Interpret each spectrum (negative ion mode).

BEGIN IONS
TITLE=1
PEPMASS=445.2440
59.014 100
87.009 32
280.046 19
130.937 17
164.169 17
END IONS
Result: Best ion formula, uncertain: C22H37O9-. The spectrum may be mixed. Retention time: 13.0 min. Energy setting: 30.
Assigned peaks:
  m/z 59.014 C2H3O2-
  m/z 87.009 C3H3O3-

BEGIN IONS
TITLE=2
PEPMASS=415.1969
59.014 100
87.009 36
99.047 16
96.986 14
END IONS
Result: Best ion formula, uncertain: C20H31O9-. The spectrum may be mixed. Retention time: 13.0 min. Energy setting: 30.
Assigned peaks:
  m/z 59.014 C2H3O2-
  m/z 87.009 C3H3O3-

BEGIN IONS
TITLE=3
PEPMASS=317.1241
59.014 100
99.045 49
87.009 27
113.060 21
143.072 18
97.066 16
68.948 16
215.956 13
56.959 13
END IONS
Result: The ion is C14H21O8-. A better scan would help confirm this. The spectrum may be mixed. Retention time: 13.0 min. Energy setting: 30.
Assigned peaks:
  m/z 59.014 C2H3O2-
  m/z 87.009 C3H3O3-
  m/z 97.066 C6H9O-
  m/z 99.045 C5H7O2-
  m/z 113.060 C6H9O2-
  m/z 143.072 C7H11O3- (C7H10O5 lost)

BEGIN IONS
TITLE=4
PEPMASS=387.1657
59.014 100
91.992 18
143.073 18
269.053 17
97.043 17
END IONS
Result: Best ion formula, uncertain: C18H27O9-. The spectrum may be mixed. Retention time: 13.0 min. Energy setting: 30.
Assigned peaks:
  m/z 59.014 C2H3O2-

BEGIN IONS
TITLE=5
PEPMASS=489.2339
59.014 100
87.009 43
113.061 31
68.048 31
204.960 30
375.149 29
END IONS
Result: Best ion formula, uncertain: C23H37O11-. A better scan would help confirm this. The spectrum may be mixed. Retention time: 13.0 min. Energy setting: 30.
Assigned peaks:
  m/z 59.014 C2H3O2-
  m/z 87.009 C3H3O3-
  m/z 113.061 C6H9O2-

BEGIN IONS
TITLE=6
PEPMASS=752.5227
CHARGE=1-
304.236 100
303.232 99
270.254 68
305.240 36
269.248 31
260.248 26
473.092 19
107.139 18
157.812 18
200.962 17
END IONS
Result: The ion is C42H75NO8P-. A better scan would help confirm this. Much of the strong signal is not assigned to this ion. Retention time: 13.0 min. Energy setting: 30.

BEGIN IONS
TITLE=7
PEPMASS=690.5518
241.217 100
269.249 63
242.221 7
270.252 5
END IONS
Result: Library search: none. Tentative formulas, best first: C38H76NO9- (score 0.87, explains 66%). Top candidate: [M+CH3COO]- of C36H73NO7. If C38H76NO9-: main product ions: 269.249 C17H33O2-, 241.217 C15H29O2-. The spectrum may be mixed. Retention time: 13.0 min. Energy setting: 30.

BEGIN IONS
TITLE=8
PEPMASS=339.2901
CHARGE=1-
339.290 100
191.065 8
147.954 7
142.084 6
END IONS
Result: Best ion formula, uncertain: C21H39O3-. The spectrum may be mixed. Retention time: 13.0 min. Energy setting: 30.

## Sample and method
Sample origin: Caenorhabditis elegans
MS platform: Thermo Orbitrap ID-X Tribrid
Preparation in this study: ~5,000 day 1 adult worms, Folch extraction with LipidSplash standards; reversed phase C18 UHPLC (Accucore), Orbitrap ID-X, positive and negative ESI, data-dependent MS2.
Method: negative mode lipidomics, C18
Time: day 1 adult
Genotype: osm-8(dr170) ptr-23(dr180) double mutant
Material: whole worms (day 1 adults)
Medium: NGM plates with OP50, 51 mM NaCl
Study: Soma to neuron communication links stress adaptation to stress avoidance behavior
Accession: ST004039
